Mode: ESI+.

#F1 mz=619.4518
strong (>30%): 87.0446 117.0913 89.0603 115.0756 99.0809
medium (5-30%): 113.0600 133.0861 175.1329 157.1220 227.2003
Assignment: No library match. No formula scored well. Small ions: 89.0603 C4H9O2+, 87.0446 C4H7O2+. Possible markers: 89.0603 (polyethylene glycol unit). It comes off at 29.1 min.

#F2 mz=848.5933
strong (>30%): 227.2005 [C14H27O2+] 59.0500 [C3H7O+] 113.0601 [C6H9O2+] 89.0603 [C4H9O2+]
medium (5-30%): 103.0758 [C5H11O2+] 228.2039 105.0339 [C7H5O+] 87.0447 [C4H7O2+] 133.0861 73.0292 [C3H5O2+]
Assignment: [M+NH4]+ of C41H82O16; probably CCCCCCCCCCCC(=O)OCCOCCOCCOCCOCCOCCOCCOCCOCCOCCOCCOCCOCCOCCOC or a near isomer. Estimated probability 0.73. It comes off at 29.1 min.
Structure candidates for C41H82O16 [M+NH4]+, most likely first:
- CCCCCCCCCCCC(=O)OCCOCCOCCOCCOCCOCCOCCOCCOCCOCCOCCOCCOCCOCCOC: 0.73
- something else: 0.27

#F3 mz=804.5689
strong (>30%): 227.2004 [C14H27O2+]
medium (5-30%): 59.0500 [C3H7O+] 103.0758 [C5H11O2+] 228.2037 89.0603 [C4H9O2+] 113.0600 [C6H9O2+]
weak (<5%): 87.0446 [C4H7O2+] 105.0339 133.0860 73.0291
Assignment: [M+NH4]+ of C39H78O15; probably CCCCCCCCCCCC(=O)OCCOCCOCCOCCOCCOCCOCCOCCOCCOCCOCCOCCOCCOC or a near isomer. Estimated probability 0.70. It comes off at 29.1 min.
Structure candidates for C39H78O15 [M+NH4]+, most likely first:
- CCCCCCCCCCCC(=O)OCCOCCOCCOCCOCCOCCOCCOCCOCCOCCOCCOCCOCCOC: 0.70
- something else: 0.30

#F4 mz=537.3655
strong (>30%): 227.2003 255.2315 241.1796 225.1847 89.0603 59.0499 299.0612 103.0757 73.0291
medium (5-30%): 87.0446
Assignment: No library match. No formula scored well. Small ions: 89.0603 C4H9O2+, 87.0446 C4H7O2+, 73.0291 C3H5O2+, 59.0499 C3H7O+. Possible markers: 89.0603 (polyethylene glycol unit). It comes off at 29.1 min.

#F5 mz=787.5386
strong (>30%): 227.2004 [C14H27O2+] 59.0500 [C3H7O+] 113.0600 [C6H9O2+] 89.0603 [C4H9O2+]
medium (5-30%): 103.0758 [C5H11O2+] 88.1127 105.0339 [C7H5O+] 228.2038 87.0447 [C4H7O2+] 133.0861
Assignment: Ion formula probably C39H79O15+. Estimated probability 0.77. It comes off at 29.1 min.

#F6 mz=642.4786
strong (>30%): 255.2314 [C16H31O2+]
medium (5-30%): 227.2001 [C14H27O2+] 89.0602 [C4H9O2+] 256.2348 59.0499 [C3H7O+] 133.0859
weak (<5%): 87.0446 [C4H7O2+] 228.2035 103.0757 73.0291
Assignment: Likely formula C32H64O11 ([M+NH4]+, ion C32H68NO11+). Estimated probability 0.74. It comes off at 29.1 min.
Structure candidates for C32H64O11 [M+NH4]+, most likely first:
- CCCCCCCCCCCCCC(=O)OCCOCCOCCOCCOCCOCCOCCOCCOCCO: 0.52
- something else: 0.48

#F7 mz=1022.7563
strong (>30%): 113.0600 [C6H9O2+] 89.0603 [C4H9O2+] 105.0339 [C7H5O+]
medium (5-30%): 133.0860 87.0447 [C4H7O2+] 173.0597 73.0291 [C3H5O2+] 117.0913 [C6H13O2+] 114.0633 175.0755 [C11H11O2+]
Assignment: Ion formula probably C51H108NO18+. The call may need more than this one scan. Estimated probability 0.60. It comes off at 29.2 min.

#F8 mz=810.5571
strong (>30%): 89.0603 [C4H9O2+] 113.0601 [C6H9O2+] 59.0500 [C3H7O+] 105.0339 [C7H5O+] 87.0447 [C4H7O2+] 133.0860
medium (5-30%): 73.0292 [C3H5O2+] 71.0864 [C5H11+] 149.0234 69.0343 [C4H5O+]
Assignment: [M+NH4]+ of C41H76O14; a weak lead is CCCCCCCCCc1ccc(OCCOCCOCCOCCOCCOCCOCCOCCOCCOCCOCCOCCOCCO)cc1 or something close to it. A better scan would help confirm this. Estimated probability 0.51. It comes off at 29.2 min.
Structure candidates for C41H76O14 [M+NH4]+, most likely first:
- CCCCCCCCCc1ccc(OCCOCCOCCOCCOCCOCCOCCOCCOCCOCCOCCOCCOCCO)cc1: 0.33
- CCCCCCC(C)(C)c1ccc(OCCOCCOCCOCCOCCOCCOCCOCCOCCOCCOCCOCCOCCO)cc1: 0.05
- CCC(C)CCC(CC)c1ccc(OCCOCCOCCOCCOCCOCCOCCOCCOCCOCCOCCOCCOCCO)cc1: 0.03
- CCCCCC(C)(CC)c1ccc(OCCOCCOCCOCCOCCOCCOCCOCCOCCOCCOCCOCCOCCO)cc1: 0.03
- something else: 0.56

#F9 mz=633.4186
strong (>30%): 633.4177 [C31H62NaO11+ (precursor)] 89.0603 [C4H9O2+]
medium (5-30%): 228.2038 227.2005 [C14H27O2+] 59.0499 [C3H7O+] 229.2065 113.0600 [C6H9O2+] 87.0446 [C4H7O2+] 133.0859 71.0862 [C5H11+]
Assignment: [M+Na]+ of C31H62O11; a weak lead is CCCCCCCCCCCC(=O)OCCOCCOCCOCCOCCOCCOCCOCCOCCOC or something close to it. This ion alone may not settle the call. Estimated probability 0.60. It comes off at 29.2 min.

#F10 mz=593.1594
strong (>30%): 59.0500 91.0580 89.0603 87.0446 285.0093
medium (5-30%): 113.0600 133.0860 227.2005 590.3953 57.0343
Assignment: Reads as siloxane background ion. A better scan would help confirm this. Estimated probability 0.93. It comes off at 29.2 min.

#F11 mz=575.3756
strong (>30%): 575.3760 [C28H56NaO10+ (precursor)] 89.0603 [C4H9O2+]
medium (5-30%): 59.0500 [C3H7O+] 87.0447 [C4H7O2+] 227.2003 [C14H27O2+] 113.0601 [C6H9O2+] 133.0860 73.0291 [C3H5O2+] 71.0863 [C5H11+] 57.0707 [C4H9+]
Assignment: Likely formula C28H56O10 ([M+Na]+, ion C28H56NaO10+). Estimated probability 0.81. It comes off at 29.2 min.
Structure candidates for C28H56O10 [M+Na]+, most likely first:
- CCCCCCCCCCCC(=O)OCCOCCOCCOCCOCCOCCOCCOCCO: 0.16
- something else: 0.84

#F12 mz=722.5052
strong (>30%): 89.0603 [C4H9O2+] 59.0500 [C3H7O+] 133.0860 71.0863 [C5H11+]
medium (5-30%): 87.0447 [C4H7O2+] 113.0600 [C6H9O2+] 85.1018 [C6H13+] 247.2055 [C17H27O+] 57.0707 [C4H9+] 105.0339 [C7H5O+]
Assignment: [M+NH4]+ of C37H68O12; a weak lead is CCCCCCCCCc1ccc(OCCOCCOCCOCCOCCOCCOCCOCCOCCOCCOCCO)cc1 or something close to it. Likely class: Phenol ethers. Estimated probability 0.52. It comes off at 29.2 min.
Structure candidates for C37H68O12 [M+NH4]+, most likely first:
- CCCCCCCCCc1ccc(OCCOCCOCCOCCOCCOCCOCCOCCOCCOCCOCCO)cc1: 0.37
- CCCCCCC(C)(C)c1ccc(OCCOCCOCCOCCOCCOCCOCCOCCOCCOCCOCCO)cc1: 0.11
- CCC(C)CCC(CC)c1ccc(OCCOCCOCCOCCOCCOCCOCCOCCOCCOCCOCCO)cc1: 0.06
- something else: 0.46

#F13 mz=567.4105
strong (>30%): 227.2004 [C14H27O2+]
medium (5-30%): 228.2038 59.0500 [C3H7O+] 103.0758 [C5H11O2+]
weak (<5%): 57.0707 89.0603
Assignment: [M+H]+ of C29H58O10; a weak lead is CCCCCCCCCCCC(=O)OCCOCCOCCOCCOCCOCCOCCOCCOC or something close to it. Estimated probability 0.69. It comes off at 29.2 min.
Structure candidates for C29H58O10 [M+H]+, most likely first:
- CCCCCCCCCCCC(=O)OCCOCCOCCOCCOCCOCCOCCOCCOC: 0.69
- something else: 0.31

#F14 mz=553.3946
strong (>30%): 227.2003 [C14H27O2+] 255.2316 [C16H31O2+]
medium (5-30%): 89.0603 [C4H9O2+] 228.2038 256.2346
weak (<5%): 59.0499 [C3H7O+] 133.0861 95.0860 57.0707 73.0292
Assignment: Ion formula probably C28H57O10+. Estimated probability 0.80. It comes off at 29.2 min.

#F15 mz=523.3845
strong (>30%): 227.2004 [C14H27O2+]
medium (5-30%): 228.2039 59.0500 [C3H7O+] 103.0759 [C5H11O2+]
weak (<5%): 241.1798 89.0604 225.1847 57.0707 95.0861
Assignment: [M+H]+ of C27H54O9; a weak lead is CCCCCCCCCCCC(=O)OCCOCCOCCOCCOCCOCCOCCOC or something close to it. Estimated probability 0.51. It comes off at 29.3 min.
Structure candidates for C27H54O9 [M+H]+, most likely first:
- CCCCCCCCCCCC(=O)OCCOCCOCCOCCOCCOCCOCCOC: 0.39
- something else: 0.61

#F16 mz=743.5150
strong (>30%): 227.2004 [C14H27O2+] 59.0499 [C3H7O+]
medium (5-30%): 88.1126 89.0603 [C4H9O2+] 228.2038 103.0758 [C5H11O2+] 149.0233 113.0600 [C6H9O2+] 87.0446 [C4H7O2+] 133.0860
Assignment: [M+H]+ of C37H74O14; a weak lead is CCCCCCCCCCCC(=O)OCCOCCOCCOCCOCCOCCOCCOCCOCCOCCOCCOCCOC or something close to it. Estimated probability 0.60. It comes off at 29.3 min.
Structure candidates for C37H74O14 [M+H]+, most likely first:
- CCCCCCCCCCCC(=O)OCCOCCOCCOCCOCCOCCOCCOCCOCCOCCOCCOCCOC: 0.60
- something else: 0.40

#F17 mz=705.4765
strong (>30%): 59.0500 [C3H7O+] 89.0603 [C4H9O2+] 113.0600 [C6H9O2+] 227.2005 [C14H27O2+] 87.0446 [C4H7O2+]
medium (5-30%): 133.0860 103.0758 [C5H11O2+] 105.0339 [C7H5O+] 228.2038 73.0291 [C3H5O2+]
Assignment: Ion formula probably C37H69O12+. This ion alone may not settle the call. Estimated probability 0.90. It comes off at 29.3 min.

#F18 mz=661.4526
strong (>30%): 89.0602 [C4H9O2+] 59.0499 [C3H7O+] 227.2003 [C14H27O2+] 228.2037 113.0600 [C6H9O2+] 272.2943 87.0446 [C4H7O2+]
medium (5-30%): 133.0860 71.0862 [C5H11+] 149.0232
Assignment: [M+H]+ of C35H64O11; a weak lead is CCCCCCCCCc1ccc(OCCOCCOCCOCCOCCOCCOCCOCCOCCOCCO)cc1 or something close to it. Estimated probability 0.50. It comes off at 29.3 min.
Structure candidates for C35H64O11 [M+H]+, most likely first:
- CCCCCCCCCc1ccc(OCCOCCOCCOCCOCCOCCOCCOCCOCCOCCO)cc1: 0.26
- CCCCCCCCCc1ccccc1OCCOCCOCCOCCOCCOCCOCCOCCOCCOCCO: 0.06
- something else: 0.68

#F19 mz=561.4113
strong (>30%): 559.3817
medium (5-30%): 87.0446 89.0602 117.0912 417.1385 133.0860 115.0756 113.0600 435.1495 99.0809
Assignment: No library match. No formula scored well. Small ions: 89.0602 C4H9O2+, 87.0446 C4H7O2+. Possible markers: 89.0602 (polyethylene glycol unit). It comes off at 29.3 min.

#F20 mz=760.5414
strong (>30%): 227.2003 [C14H27O2+]
medium (5-30%): 59.0499 [C3H7O+] 103.0758 [C5H11O2+] 228.2038 89.0603 [C4H9O2+]
weak (<5%): 113.0601 87.0446 133.0862 95.0860 57.0706
Assignment: [M+NH4]+ of C37H74O14; a weak lead is CCCCCCCCCCCC(=O)OCCOCCOCCOCCOCCOCCOCCOCCOCCOCCOCCOCCOC or something close to it. Likely class: Fatty Acyls. Estimated probability 0.69. It comes off at 29.3 min.
Structure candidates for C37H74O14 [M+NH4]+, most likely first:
- CCCCCCCCCCCC(=O)OCCOCCOCCOCCOCCOCCOCCOCCOCCOCCOCCOCCOC: 0.69
- something else: 0.31

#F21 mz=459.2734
strong (>30%): 457.3131 89.0602 [C4H9O2+] 59.0499 [C3H7O+]
medium (5-30%): 125.0000 [C2H6O4P+] 73.0291 [C3H5O2+] 133.0860 103.0758 [C5H11O2+] 87.0446 [C4H7O2+] 71.0863 [C5H11+] 57.0707 [C4H9+]
Assignment: Ion formula probably C20H44O9P+. Estimated probability 0.81. It comes off at 29.4 min.

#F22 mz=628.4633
strong (>30%): 227.2004 [C14H27O2+]
medium (5-30%): 59.0499 [C3H7O+] 228.2038 103.0758 [C5H11O2+]
Assignment: [M+NH4]+ of C31H62O11; a weak lead is CCCCCCCCCCCC(=O)OCCOCCOCCOCCOCCOCCOCCOCCOCCOC or something close to it. Estimated probability 0.53. It comes off at 29.4 min.
Structure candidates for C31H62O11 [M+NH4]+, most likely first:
- CCCCCCCCCCCC(=O)OCCOCCOCCOCCOCCOCCOCCOCCOCCOC: 0.38
- something else: 0.62

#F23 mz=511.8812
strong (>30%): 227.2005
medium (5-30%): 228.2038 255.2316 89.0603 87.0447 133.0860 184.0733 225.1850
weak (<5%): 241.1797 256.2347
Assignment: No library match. No formula scored well. Small ions: 89.0603 C4H9O2+, 87.0447 C4H7O2+. Possible markers: 89.0603 (polyethylene glycol unit). It comes off at 29.5 min.

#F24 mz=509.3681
strong (>30%): 227.2005 [C14H27O2+]
medium (5-30%): 228.2039 255.2316 [C16H31O2+] 89.0603 [C4H9O2+] 59.0500 [C3H7O+] 184.0733
weak (<5%): 57.0707 87.0446 133.0863 74.0972
Assignment: Ion formula probably C26H53O9+. Estimated probability 0.77. It comes off at 29.5 min.

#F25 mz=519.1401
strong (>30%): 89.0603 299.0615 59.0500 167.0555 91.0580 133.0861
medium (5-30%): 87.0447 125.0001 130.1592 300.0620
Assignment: Reads as siloxane background ion. Estimated probability 0.95. It comes off at 29.5 min.

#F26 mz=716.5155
strong (>30%): 227.2005 [C14H27O2+]
medium (5-30%): 59.0500 [C3H7O+] 103.0758 [C5H11O2+] 228.2039 89.0602 [C4H9O2+]
weak (<5%): 87.0446 149.0232
Assignment: [M+NH4]+ of C35H70O13; a weak lead is CCCCCCCCCCCC(=O)OCCOCCOCCOCCOCCOCCOCCOCCOCCOCCOCCOC or something close to it. Estimated probability 0.64. It comes off at 29.5 min.
Structure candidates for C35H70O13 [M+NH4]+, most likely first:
- CCCCCCCCCCCC(=O)OCCOCCOCCOCCOCCOCCOCCOCCOCCOCCOCCOC: 0.64
- something else: 0.36

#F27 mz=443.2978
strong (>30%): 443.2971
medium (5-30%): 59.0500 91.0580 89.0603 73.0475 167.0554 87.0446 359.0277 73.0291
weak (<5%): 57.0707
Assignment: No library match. No formula scored well. Small ions: 89.0603 C4H9O2+, 87.0446 C4H7O2+, 73.0291 C3H5O2+, 59.0500 C3H7O+, 57.0707 C4H9+. Possible markers: 89.0603 (polyethylene glycol unit). It comes off at 29.5 min.

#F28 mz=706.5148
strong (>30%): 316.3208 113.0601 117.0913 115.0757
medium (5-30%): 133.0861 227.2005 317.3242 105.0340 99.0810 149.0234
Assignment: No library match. Candidate ion formulas, none certain: C41H73NO6P+, score 0.11. It comes off at 29.5 min.

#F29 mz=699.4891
strong (>30%): 227.2005 [C14H27O2+] 59.0500 [C3H7O+]
medium (5-30%): 228.2039 88.1127 103.0758 [C5H11O2+] 89.0603 [C4H9O2+] 57.0343 [C3H5O+] 113.0601 [C6H9O2+]
weak (<5%): 117.0913 [C6H13O2+] 133.0862
Assignment: [M+H]+ of C35H70O13; a weak lead is CCCCCCCCCCCC(=O)OCCOCCOCCOCCOCCOCCOCCOCCOCCOCCOCCOC or something close to it. Estimated probability 0.67. It comes off at 29.5 min.
Structure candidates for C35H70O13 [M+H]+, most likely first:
- CCCCCCCCCCCC(=O)OCCOCCOCCOCCOCCOCCOCCOCCOCCOCCOCCOC: 0.67
- something else: 0.33

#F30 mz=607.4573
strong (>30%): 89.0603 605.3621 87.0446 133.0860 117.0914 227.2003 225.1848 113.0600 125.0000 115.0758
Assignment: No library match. No formula scored well. Small ions: 89.0603 C4H9O2+, 87.0446 C4H7O2+. Possible markers: 89.0603 (polyethylene glycol unit). It comes off at 29.6 min.

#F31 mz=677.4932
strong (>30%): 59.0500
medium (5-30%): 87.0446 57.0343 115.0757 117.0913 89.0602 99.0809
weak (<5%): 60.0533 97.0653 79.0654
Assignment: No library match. No formula scored well. Small ions: 89.0602 C4H9O2+, 87.0446 C4H7O2+, 59.0500 C3H7O+, 57.0343 C3H5O+. It comes off at 29.6 min.

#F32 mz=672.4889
strong (>30%): 227.2004 [C14H27O2+]
medium (5-30%): 59.0500 [C3H7O+] 228.2038 103.0758 [C5H11O2+]
weak (<5%): 89.0602
Assignment: [M+NH4]+ of C33H66O12; probably CCCCCCCCCCCC(=O)OCCOCCOCCOCCOCCOCCOCCOCCOCCOCCOC or a near isomer. Likely class: Fatty Acyls. Estimated probability 0.71. It comes off at 29.6 min.
Structure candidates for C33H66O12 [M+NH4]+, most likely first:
- CCCCCCCCCCCC(=O)OCCOCCOCCOCCOCCOCCOCCOCCOCCOCCOC: 0.71
- something else: 0.29

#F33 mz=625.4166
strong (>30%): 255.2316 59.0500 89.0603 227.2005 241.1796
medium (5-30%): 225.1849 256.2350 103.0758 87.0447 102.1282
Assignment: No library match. No formula scored well. Small ions: 102.1282 C6H16N+, 89.0603 C4H9O2+, 87.0447 C4H7O2+, 59.0500 C3H7O+. Possible markers: 89.0603 (polyethylene glycol unit). It comes off at 29.6 min.

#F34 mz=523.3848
strong (>30%): 227.2005 [C14H27O2+]
medium (5-30%): 228.2039 59.0500 [C3H7O+] 103.0758 [C5H11O2+]
Assignment: [M+H]+ of C27H54O9; a weak lead is CCCCCCCCCCCC(=O)OCCOCCOCCOCCOCCOCCOCCOC or something close to it. Estimated probability 0.51. It comes off at 29.7 min.
Structure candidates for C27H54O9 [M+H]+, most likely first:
- CCCCCCCCCCCC(=O)OCCOCCOCCOCCOCCOCCOCCOC: 0.39
- something else: 0.61

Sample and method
Organism or sample type: Theonella swinhoei
Mass spectrometer: Q Exactive
Strain: yellow chemotype
Study: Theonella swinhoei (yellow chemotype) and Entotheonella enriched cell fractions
